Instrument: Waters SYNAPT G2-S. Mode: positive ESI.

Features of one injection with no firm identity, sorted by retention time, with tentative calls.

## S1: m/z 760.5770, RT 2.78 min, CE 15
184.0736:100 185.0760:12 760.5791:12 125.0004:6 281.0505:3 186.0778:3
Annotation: Likely the lipid PC 34:2 (C42H80NO8P, [M+H]+). What was isolated is the M+2 isotope of that ion. (p = 0.79)

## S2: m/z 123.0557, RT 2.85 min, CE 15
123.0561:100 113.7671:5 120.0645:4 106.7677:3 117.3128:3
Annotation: Best ion formula, uncertain: C6H7N2O+. A better scan would help confirm this.

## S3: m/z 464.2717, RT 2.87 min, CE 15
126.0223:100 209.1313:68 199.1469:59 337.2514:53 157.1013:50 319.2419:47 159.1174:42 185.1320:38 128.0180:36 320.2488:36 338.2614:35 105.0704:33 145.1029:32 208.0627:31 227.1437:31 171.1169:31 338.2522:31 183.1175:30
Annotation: Likely formula C28H37N3OS ([M+H]+, ion C28H38N3OS+). (p = 0.75).
Ranked candidates for C28H37N3OS [M+H]+: Cc1csc(C2=C(O)CN(CC3(C)CCCC4(C)c5ccc(C(C)C)cc5CCC34)C2=N)n1 (40%) | Cc1csc(C2=C(N)N(CC3(C)CCCC4(C)c5ccc(C(C)C)cc5CCC34)CC2=O)n1 (7%) | not listed (53%)
Peak formulas, by exact mass: 105.0704 = C8H9+ | 157.1013 = C12H13+ | 159.1174 = C12H15+ | 171.1169 = C13H15+ | 183.1175 = C14H15+ | 185.1320 = C14H17+ | 208.0627 = C13H8N2O+• | 227.1437 = C16H19O+ | 319.2419 = C24H31+ | 337.2514 = C22H31N3+•

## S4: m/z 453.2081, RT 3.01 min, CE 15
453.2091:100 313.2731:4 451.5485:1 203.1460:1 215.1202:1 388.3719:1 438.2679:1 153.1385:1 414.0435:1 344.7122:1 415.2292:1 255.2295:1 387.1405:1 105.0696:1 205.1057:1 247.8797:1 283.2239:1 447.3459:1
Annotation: Fragments with one fitting formula: 153.1385 C9H17N2+, 105.0696 C8H9+. No confident formula. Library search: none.

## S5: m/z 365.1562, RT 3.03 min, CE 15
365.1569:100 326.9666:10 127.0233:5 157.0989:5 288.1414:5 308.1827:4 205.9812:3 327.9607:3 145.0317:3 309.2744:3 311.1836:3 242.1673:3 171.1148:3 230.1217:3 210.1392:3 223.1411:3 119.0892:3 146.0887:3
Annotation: Best ion formula, uncertain: C17H26NaO7+.

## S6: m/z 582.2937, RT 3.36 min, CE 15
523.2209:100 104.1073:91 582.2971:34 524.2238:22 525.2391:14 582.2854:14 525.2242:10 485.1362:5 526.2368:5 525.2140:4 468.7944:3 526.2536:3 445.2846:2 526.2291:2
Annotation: Best ion formula, uncertain: C28H50KNO7P+. (p = 0.58).
Peak formulas, by exact mass: 104.1073 = C5H14NO+ | 523.2209 = C25H41KO7P+ (loss of C3H9N) | 525.2391 = C25H43KO7P+ (loss of C3H7N) | 526.2368 = C24H42KNO7P+ (loss of C4H8) | 582.2971 = C28H50KNO7P+ precursor

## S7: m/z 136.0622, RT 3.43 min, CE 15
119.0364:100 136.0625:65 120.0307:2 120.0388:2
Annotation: The ion is C5H6N5+. A better scan would help confirm this. (p = 0.93).
Peak formulas, by exact mass: 119.0364 = C5H3N4+ (loss of NH3) | 136.0625 = C5H6N5+ precursor

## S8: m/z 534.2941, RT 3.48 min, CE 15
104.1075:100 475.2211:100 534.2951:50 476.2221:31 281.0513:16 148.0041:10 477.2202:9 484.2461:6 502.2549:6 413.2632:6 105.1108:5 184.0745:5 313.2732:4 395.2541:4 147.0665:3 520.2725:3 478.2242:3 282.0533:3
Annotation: Likely the lipid LPC 16:0 (C24H50NO7P, [M+K]+). (p = 0.83).
Peak formulas, by exact mass: 104.1075 = C5H14NO+ | 313.2732 = C19H37O3+ | 475.2211 = C21H41KO7P+ (loss of C3H9N) | 534.2951 = C24H50KNO7P+ precursor
